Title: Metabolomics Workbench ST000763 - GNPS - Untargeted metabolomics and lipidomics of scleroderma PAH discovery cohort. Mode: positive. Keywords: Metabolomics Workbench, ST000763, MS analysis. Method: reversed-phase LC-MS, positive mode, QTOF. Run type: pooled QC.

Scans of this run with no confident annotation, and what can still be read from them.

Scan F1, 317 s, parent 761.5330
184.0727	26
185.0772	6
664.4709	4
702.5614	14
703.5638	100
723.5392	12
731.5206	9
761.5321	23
Tentative composition C46H74NaO7+. Another ion of the same compound would help confirm this. Some main peaks are unassigned, so the spectrum may be mixed.

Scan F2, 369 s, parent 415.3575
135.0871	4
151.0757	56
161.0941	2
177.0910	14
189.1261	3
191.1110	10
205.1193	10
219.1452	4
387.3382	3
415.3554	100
Ranked ion formulas (unconfirmed): C28H47O2+, score 0.38.

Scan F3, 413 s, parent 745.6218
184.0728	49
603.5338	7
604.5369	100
The ion is C42H86N2O6P+.

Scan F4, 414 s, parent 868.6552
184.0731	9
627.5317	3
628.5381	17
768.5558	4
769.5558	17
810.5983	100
Tentative composition C49H92N2O8P+. What was isolated is the M+1 isotope of that ion.

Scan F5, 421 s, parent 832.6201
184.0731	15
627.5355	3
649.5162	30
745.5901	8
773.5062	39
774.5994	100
Tentative composition C49H87NO7P+. Another ion of the same compound would help confirm this.

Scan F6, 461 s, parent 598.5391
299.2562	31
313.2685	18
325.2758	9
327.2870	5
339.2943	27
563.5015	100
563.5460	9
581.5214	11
Neutral losses: H2O + NH3 to 563.5015. Ranked ion formulas (unconfirmed): C36H72NO5+, score 0.60. Top candidate: [M+NH4]+ of C36H68O5. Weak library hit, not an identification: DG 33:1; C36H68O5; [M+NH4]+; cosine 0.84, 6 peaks.

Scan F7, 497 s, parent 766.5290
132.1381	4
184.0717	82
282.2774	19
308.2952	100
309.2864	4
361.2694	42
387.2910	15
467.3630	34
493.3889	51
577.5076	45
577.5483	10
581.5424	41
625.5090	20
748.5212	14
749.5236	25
Neutral losses: H2O to 748.5212, C2H8NO4P to 625.5090.

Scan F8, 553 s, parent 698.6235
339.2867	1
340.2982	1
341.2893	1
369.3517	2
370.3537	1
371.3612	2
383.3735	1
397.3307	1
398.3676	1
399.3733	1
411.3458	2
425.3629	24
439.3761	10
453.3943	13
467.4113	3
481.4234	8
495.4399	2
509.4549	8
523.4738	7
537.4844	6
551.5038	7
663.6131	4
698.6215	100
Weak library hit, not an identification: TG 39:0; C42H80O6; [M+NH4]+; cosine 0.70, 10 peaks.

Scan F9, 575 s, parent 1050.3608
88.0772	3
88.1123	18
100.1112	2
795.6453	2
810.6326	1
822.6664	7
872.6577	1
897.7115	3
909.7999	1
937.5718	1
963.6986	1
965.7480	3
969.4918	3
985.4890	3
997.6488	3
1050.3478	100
Small ions: 100.1112 C6H14N+, 88.1123 C5H14N+.

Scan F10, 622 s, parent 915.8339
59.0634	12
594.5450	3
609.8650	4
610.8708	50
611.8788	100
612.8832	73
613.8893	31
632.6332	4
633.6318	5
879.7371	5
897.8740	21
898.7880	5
Tentative composition C59H111O6+. Another ion of the same compound would help confirm this.

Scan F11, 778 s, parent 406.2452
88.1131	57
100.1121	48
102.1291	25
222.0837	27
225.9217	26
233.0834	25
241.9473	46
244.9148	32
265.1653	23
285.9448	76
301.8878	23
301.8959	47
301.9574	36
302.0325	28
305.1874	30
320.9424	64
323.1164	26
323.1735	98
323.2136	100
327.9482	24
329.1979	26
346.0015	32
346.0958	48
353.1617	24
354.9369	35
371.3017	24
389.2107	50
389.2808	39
Small ions: 100.1121 C6H14N+, 88.1131 C5H14N+.

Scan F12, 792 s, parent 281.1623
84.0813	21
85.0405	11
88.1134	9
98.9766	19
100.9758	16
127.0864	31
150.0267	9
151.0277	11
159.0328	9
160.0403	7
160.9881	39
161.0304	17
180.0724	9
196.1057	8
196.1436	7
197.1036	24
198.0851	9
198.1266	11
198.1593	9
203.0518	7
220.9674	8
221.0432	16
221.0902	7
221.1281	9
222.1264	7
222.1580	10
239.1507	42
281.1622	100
Small ions: 85.0405 C3H5N2O+, 84.0813 C5H10N+.

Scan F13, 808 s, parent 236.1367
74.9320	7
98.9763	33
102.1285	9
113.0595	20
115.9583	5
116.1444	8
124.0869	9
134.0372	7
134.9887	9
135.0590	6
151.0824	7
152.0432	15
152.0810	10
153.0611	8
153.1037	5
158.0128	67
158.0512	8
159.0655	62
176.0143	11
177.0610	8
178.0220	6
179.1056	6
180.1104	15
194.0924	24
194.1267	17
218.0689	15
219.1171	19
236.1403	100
Neutral losses: C2H2O to 194.1267. Tentative composition C10H19N3NaO2+. Another ion of the same compound would help confirm this.

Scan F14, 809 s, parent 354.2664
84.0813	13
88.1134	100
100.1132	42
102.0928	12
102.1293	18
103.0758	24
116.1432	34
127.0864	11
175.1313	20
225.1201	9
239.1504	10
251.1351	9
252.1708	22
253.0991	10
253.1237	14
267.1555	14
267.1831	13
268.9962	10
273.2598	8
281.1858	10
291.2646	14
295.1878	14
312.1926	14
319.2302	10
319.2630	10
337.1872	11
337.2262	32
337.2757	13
Small ions: 116.1432 C7H18N+, 103.0758 C5H11O2+, 100.1132 C6H14N+, 84.0813 C5H10N+.

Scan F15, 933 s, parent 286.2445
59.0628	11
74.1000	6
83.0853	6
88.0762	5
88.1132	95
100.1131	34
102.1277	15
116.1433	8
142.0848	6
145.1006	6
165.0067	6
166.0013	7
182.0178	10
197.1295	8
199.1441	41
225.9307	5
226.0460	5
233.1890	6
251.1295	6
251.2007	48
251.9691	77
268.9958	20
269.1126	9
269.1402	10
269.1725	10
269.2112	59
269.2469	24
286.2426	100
Small ions: 116.1433 C7H18N+, 83.0853 C6H11+.
